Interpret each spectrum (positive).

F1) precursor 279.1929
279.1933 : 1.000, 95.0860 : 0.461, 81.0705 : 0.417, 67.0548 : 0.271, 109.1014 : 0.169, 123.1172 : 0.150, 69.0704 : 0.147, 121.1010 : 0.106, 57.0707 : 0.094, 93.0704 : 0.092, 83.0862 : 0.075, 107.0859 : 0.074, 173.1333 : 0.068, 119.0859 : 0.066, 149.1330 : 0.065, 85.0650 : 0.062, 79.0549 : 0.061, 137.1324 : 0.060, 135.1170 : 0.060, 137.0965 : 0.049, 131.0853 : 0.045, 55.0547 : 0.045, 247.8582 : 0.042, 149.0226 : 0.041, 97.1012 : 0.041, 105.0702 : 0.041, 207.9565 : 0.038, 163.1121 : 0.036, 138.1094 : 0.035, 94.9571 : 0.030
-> Tentative composition C15H28NaO3+. Confidence 0.71. Observed at 7.9 min.
Peak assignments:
55.0547 C4H7+
57.0707 C4H9+
67.0548 C5H7+
69.0704 C5H9+
79.0549 C6H7+
81.0705 C6H9+ loss of C9H19NaO3
83.0862 C6H11+ loss of C9H17NaO3
85.0650 C5H9O+ loss of C10H19NaO2
93.0704 C7H9+ loss of C8H19NaO3
95.0860 C7H11+ loss of C8H17NaO3
97.1012 C7H13+ loss of C8H15NaO3
105.0702 C8H9+ loss of C7H19NaO3
107.0859 C8H11+ loss of C7H17NaO3
109.1014 C8H13+ loss of C7H15NaO3
119.0859 C9H11+ loss of C6H17NaO3
121.1010 C9H13+ loss of C6H15NaO3
123.1172 C9H15+ loss of C6H13NaO3
131.0853 C10H11+ loss of C5H17NaO3
135.1170 C10H15+ loss of C5H13NaO3
137.0965 C9H13O+ loss of C6H15NaO2
137.1324 C10H17+ loss of C5H11NaO3
149.1330 C11H17+ loss of C4H11NaO3
173.1333 C13H17+ loss of C2H11NaO3
279.1933 C15H28NaO3+ (precursor)

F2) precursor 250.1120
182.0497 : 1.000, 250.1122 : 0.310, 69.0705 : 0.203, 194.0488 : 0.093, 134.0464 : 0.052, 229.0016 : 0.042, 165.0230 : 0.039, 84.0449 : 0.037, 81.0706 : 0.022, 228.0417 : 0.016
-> Tentatively N-(3-methylbut-2-enyl)-2-methylsulfanyl-7H-purin-6-amine, CSc1nc(NCC=C(C)C)c2[nH]cnc2n1 (C11H15N5S, [M+H]+). Confidence 0.61. Observed at 8.0 min.
Peak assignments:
69.0705 C5H9+ loss of C6H7N5S
134.0464 C5H4N5+ loss of C6H12S
182.0497 C6H8N5S+ loss of C5H8
250.1122 C11H16N5S+ (precursor)
Possible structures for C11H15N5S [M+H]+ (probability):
N-(3-methylbut-2-enyl)-2-methylsulfanyl-7H-purin-6-amine, CSc1nc(NCC=C(C)C)c2[nH]cnc2n1: 0.61
none of these: 0.39

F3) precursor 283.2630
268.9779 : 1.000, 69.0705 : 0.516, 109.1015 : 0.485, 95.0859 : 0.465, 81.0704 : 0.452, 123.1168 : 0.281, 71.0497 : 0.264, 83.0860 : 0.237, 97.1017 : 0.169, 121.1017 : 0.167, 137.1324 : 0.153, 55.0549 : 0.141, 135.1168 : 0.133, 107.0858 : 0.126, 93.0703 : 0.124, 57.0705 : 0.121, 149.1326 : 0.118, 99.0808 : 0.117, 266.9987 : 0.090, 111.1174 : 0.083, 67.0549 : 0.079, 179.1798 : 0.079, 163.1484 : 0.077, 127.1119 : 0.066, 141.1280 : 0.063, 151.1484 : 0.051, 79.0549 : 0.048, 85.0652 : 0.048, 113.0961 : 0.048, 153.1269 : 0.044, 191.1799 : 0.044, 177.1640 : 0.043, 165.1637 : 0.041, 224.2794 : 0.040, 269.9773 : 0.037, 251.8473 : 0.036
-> C18H35O2+; most likely C18H34O2 as [M+H]+. No structure assigned. Confidence 0.79. Observed at 8.0 min.
Peak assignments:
55.0549 C4H7+
57.0705 C4H9+
67.0549 C5H7+
69.0705 C5H9+
71.0497 C4H7O+
79.0549 C6H7+
81.0704 C6H9+
83.0860 C6H11+
85.0652 C5H9O+ loss of C13H26O
93.0703 C7H9+ loss of C11H26O2
95.0859 C7H11+ loss of C11H24O2
97.1017 C7H13+ loss of C11H22O2
99.0808 C6H11O+ loss of C12H24O
107.0858 C8H11+ loss of C10H24O2
109.1015 C8H13+ loss of C10H22O2
111.1174 C8H15+ loss of C10H20O2
113.0961 C7H13O+ loss of C11H22O
121.1017 C9H13+ loss of C9H22O2
123.1168 C9H15+ loss of C9H20O2
127.1119 C8H15O+ loss of C10H20O
135.1168 C10H15+ loss of C8H20O2
137.1324 C10H17+ loss of C8H18O2
141.1280 C9H17O+ loss of C9H18O
149.1326 C11H17+ loss of C7H18O2
151.1484 C11H19+ loss of C7H16O2
153.1269 C10H17O+ loss of C8H18O
165.1637 C12H21+ loss of C6H14O2
179.1798 C13H23+ loss of C5H12O2

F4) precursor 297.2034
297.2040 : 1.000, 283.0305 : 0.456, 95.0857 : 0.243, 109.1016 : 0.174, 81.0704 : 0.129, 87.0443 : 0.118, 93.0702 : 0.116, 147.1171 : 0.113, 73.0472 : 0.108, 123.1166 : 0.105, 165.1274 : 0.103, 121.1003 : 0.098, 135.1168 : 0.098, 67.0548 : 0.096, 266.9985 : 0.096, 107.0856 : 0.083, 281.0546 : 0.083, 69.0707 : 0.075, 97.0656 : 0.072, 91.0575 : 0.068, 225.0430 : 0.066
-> Small ions: 97.0656 C6H9O+, 95.0857 C7H11+, 93.0702 C7H9+, 87.0443 C4H7O2+, 81.0704 C6H9+, 67.0548 C5H7+. No formula scored well. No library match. Observed at 8.1 min.

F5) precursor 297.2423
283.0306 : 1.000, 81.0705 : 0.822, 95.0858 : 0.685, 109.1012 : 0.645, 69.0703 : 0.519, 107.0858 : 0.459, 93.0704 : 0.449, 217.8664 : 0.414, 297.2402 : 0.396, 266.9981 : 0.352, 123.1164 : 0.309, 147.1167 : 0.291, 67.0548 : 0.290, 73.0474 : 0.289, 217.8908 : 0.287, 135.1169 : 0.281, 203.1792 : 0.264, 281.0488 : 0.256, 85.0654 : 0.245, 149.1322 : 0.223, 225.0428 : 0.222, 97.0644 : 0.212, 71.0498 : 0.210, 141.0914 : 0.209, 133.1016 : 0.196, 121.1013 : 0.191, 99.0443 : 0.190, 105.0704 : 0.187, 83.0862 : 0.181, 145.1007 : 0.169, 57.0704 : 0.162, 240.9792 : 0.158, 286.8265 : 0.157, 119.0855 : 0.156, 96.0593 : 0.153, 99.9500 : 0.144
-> The ion is C18H33O3+. Confidence 1.00. Observed at 8.1 min.
Peak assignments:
57.0704 C4H9+
67.0548 C5H7+
69.0703 C5H9+
71.0498 C4H7O+
81.0705 C6H9+
83.0862 C6H11+
85.0654 C5H9O+
93.0704 C7H9+
95.0858 C7H11+
97.0644 C6H9O+
99.0443 C5H7O2+ loss of C13H26O
105.0704 C8H9+ loss of C10H24O3
107.0858 C8H11+ loss of C10H22O3
109.1012 C8H13+ loss of C10H20O3
119.0855 C9H11+ loss of C9H22O3
121.1013 C9H13+ loss of C9H20O3
123.1164 C9H15+ loss of C9H18O3
133.1016 C10H13+ loss of C8H20O3
135.1169 C10H15+ loss of C8H18O3
141.0914 C8H13O2+ loss of C10H20O
145.1007 C11H13+ loss of C7H20O3
147.1167 C11H15+ loss of C7H18O3
149.1322 C11H17+ loss of C7H16O3
203.1792 C15H23+ loss of C3H10O3
297.2402 C18H33O3+ (precursor)

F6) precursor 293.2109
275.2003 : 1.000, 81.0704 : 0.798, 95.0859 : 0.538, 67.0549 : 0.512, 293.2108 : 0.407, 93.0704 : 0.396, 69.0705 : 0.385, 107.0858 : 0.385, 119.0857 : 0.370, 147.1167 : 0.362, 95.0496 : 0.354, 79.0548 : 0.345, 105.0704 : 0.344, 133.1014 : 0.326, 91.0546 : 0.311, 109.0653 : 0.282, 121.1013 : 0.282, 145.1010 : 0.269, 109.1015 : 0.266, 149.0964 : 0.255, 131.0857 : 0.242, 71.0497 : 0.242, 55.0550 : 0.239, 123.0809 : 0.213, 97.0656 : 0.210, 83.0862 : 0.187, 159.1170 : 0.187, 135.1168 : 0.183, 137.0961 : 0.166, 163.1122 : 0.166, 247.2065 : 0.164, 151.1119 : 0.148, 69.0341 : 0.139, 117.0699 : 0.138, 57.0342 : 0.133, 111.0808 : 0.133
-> The ion is C18H29O3+. Likely class: Fatty Acyls. Confidence 1.00. Observed at 8.2 min.
Peak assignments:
55.0550 C4H7+
57.0342 C3H5O+
67.0549 C5H7+
69.0341 C4H5O+
69.0705 C5H9+
71.0497 C4H7O+
79.0548 C6H7+
81.0704 C6H9+
83.0862 C6H11+
91.0546 C7H7+
93.0704 C7H9+
95.0496 C6H7O+ loss of C12H22O2
95.0859 C7H11+ loss of C11H18O3
97.0656 C6H9O+ loss of C12H20O2
105.0704 C8H9+ loss of C10H20O3
107.0858 C8H11+ loss of C10H18O3
109.0653 C7H9O+ loss of C11H20O2
109.1015 C8H13+ loss of C10H16O3
111.0808 C7H11O+ loss of C11H18O2
117.0699 C9H9+ loss of C9H20O3
119.0857 C9H11+ loss of C9H18O3
121.1013 C9H13+ loss of C9H16O3
123.0809 C8H11O+ loss of C10H18O2
131.0857 C10H11+ loss of C8H18O3
133.1014 C10H13+ loss of C8H16O3
135.1168 C10H15+ loss of C8H14O3
137.0961 C9H13O+ loss of C9H16O2
145.1010 C11H13+ loss of C7H16O3
147.1167 C11H15+ loss of C7H14O3
149.0964 C10H13O+ loss of C8H16O2
151.1119 C10H15O+ loss of C8H14O2
159.1170 C12H15+ loss of C6H14O3
163.1122 C11H15O+ loss of C7H14O2
247.2065 C17H27O+ loss of CH2O2
293.2108 C18H29O3+ (precursor)

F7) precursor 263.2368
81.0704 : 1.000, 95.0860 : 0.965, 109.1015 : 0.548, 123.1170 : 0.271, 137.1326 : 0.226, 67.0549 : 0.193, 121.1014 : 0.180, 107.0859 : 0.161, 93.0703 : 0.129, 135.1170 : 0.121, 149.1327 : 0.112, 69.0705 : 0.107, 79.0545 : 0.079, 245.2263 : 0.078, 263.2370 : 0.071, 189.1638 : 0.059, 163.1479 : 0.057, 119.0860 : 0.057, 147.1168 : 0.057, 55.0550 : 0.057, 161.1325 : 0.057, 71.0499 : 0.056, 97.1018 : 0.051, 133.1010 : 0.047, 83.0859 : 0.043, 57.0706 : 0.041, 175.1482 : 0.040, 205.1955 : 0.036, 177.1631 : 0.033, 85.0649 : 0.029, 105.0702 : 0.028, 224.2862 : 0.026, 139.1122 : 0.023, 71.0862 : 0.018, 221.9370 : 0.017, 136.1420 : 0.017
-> The ion is C18H31O+. Likely class: Fatty Acyls. Confidence 1.00. Observed at 8.2 min.
Peak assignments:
55.0550 C4H7+
57.0706 C4H9+
67.0549 C5H7+ loss of C13H24O
69.0705 C5H9+ loss of C13H22O
71.0499 C4H7O+ loss of C14H24
79.0545 C6H7+ loss of C12H24O
81.0704 C6H9+ loss of C12H22O
83.0859 C6H11+ loss of C12H20O
93.0703 C7H9+ loss of C11H22O
95.0860 C7H11+ loss of C11H20O
97.1018 C7H13+ loss of C11H18O
107.0859 C8H11+ loss of C10H20O
109.1015 C8H13+ loss of C10H18O
119.0860 C9H11+ loss of C9H20O
121.1014 C9H13+ loss of C9H18O
123.1170 C9H15+ loss of C9H16O
133.1010 C10H13+ loss of C8H18O
135.1170 C10H15+ loss of C8H16O
137.1326 C10H17+ loss of C8H14O
147.1168 C11H15+ loss of C7H16O
149.1327 C11H17+ loss of C7H14O
161.1325 C12H17+ loss of C6H14O
163.1479 C12H19+ loss of C6H12O
189.1638 C14H21+ loss of C4H10O
245.2263 C18H29+ loss of H2O
263.2370 C18H31O+ (precursor)

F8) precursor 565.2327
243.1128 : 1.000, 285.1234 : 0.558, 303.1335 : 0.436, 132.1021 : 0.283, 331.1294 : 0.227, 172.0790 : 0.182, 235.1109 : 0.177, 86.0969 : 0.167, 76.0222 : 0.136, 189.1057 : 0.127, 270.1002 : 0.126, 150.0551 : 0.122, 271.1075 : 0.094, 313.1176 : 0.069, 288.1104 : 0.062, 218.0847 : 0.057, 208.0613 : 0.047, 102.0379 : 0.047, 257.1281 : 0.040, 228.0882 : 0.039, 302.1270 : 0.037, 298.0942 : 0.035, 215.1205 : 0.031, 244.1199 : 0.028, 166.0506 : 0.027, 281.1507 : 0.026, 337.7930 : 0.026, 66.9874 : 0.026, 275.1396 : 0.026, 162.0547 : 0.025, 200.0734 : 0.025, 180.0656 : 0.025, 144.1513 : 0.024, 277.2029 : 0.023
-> Small ions: 150.0551 C8H8NO2+, 132.1021 C6H14NO2+, 86.0969 C5H12N+. Candidate ion formulas, none certain: C26H37N4O8S+ (92% of fragment height). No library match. Observed at 8.3 min.

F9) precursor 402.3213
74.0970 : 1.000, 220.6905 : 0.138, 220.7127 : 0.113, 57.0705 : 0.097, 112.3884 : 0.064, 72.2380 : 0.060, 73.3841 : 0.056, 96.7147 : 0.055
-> Tentative composition C22H44NO5+. Confidence 0.78. Observed at 8.3 min.
Peak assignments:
57.0705 C4H9+
74.0970 C4H12N+

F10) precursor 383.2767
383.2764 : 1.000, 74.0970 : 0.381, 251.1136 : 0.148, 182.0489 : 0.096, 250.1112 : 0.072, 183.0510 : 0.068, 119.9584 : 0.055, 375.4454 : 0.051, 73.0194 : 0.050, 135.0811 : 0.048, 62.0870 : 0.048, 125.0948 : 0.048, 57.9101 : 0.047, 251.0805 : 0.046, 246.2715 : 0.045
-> Small ions: 135.0811 C9H11O+, 74.0970 C4H12N+. No formula scored well. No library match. Observed at 8.3 min.

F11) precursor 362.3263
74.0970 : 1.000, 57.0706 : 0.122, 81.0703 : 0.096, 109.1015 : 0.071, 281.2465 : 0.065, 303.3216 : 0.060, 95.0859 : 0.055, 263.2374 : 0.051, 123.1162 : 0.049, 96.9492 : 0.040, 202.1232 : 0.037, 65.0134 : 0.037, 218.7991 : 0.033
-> Tentative composition C20H44NO4+. Confidence 0.68. Observed at 8.3 min.
Peak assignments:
57.0706 C4H9+
74.0970 C4H12N+
81.0703 C6H9+
95.0859 C7H11+
109.1015 C8H13+
123.1162 C9H15+
263.2374 C18H31O+ loss of C2H13NO3

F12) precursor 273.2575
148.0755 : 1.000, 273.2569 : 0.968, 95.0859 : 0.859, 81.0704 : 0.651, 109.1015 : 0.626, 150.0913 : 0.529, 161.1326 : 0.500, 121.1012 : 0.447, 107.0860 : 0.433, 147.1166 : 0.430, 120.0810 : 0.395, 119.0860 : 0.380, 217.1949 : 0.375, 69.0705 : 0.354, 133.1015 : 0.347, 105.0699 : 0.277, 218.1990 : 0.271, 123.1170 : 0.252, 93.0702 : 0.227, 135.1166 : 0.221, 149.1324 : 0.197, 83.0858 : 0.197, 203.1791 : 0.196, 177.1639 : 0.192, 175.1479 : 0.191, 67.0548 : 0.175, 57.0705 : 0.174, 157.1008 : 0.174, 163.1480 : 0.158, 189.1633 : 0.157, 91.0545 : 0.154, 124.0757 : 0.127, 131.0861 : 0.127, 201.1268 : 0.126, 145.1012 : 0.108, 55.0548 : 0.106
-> Neutral losses: C4H8 to 217.1949. Small ions: 161.1326 C12H17+, 145.1012 C11H13+, 133.1015 C10H13+, 131.0861 C10H11+, 123.1170 C9H15+, 121.1012 C9H13+, 119.0860 C9H11+, 109.1015 C8H13+, 107.0860 C8H11+, 105.0699 C8H9+, 95.0859 C7H11+, 93.0702 C7H9+, 91.0545 C7H7+, 83.0858 C6H11+, 81.0704 C6H9+, 69.0705 C5H9+, 67.0548 C5H7+, 57.0705 C4H9+, 55.0548 C4H7+. No formula scored well. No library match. Observed at 8.4 min.

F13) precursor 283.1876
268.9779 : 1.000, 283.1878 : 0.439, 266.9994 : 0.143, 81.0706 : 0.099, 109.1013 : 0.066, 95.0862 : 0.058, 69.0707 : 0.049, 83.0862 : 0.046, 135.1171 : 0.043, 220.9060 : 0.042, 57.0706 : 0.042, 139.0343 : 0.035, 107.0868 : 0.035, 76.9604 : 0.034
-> Small ions: 81.0706 C6H9+. No formula scored well. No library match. Observed at 8.5 min.

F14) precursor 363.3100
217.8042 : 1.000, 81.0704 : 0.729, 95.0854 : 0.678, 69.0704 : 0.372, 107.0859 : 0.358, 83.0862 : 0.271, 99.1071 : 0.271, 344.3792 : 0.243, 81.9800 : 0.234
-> Tentative composition C20H43O5+. This spectrum alone may not be enough to confirm it. Confidence 0.68. Observed at 8.5 min.
Peak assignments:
69.0704 C5H9+
81.0704 C6H9+
83.0862 C6H11+
95.0854 C7H11+
107.0859 C8H11+

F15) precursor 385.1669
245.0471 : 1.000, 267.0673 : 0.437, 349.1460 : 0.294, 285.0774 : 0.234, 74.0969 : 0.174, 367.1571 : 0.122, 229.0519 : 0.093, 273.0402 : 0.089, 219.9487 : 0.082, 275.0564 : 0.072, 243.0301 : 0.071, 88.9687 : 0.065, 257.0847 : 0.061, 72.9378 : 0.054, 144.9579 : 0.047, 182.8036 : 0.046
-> Neutral losses: H2O to 367.1571, 2 H2O to 349.1460. Small ions: 74.0969 C4H12N+. Candidate ion formulas, none certain: C23H21N4O2+ (75% of fragment height). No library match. Observed at 8.6 min.

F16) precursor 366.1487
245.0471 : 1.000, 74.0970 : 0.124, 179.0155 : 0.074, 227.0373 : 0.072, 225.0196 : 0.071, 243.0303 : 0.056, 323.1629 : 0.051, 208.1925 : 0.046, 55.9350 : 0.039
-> Small ions: 74.0970 C4H12N+. Candidate ion formulas, none certain: C25H20NO2+ (53% of fragment height); C17H24N3O4S+ (62% of fragment height). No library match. Observed at 8.6 min.

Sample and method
Organism or sample type: Leptolyngbya boryana PCC 6306
MS platform: Q Exactive HF
Preparation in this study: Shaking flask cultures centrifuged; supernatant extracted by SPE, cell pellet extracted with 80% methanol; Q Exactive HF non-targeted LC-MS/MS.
Run details: material: culture supernatant; setting: shaking flask culture; extract: solid phase extraction
Project: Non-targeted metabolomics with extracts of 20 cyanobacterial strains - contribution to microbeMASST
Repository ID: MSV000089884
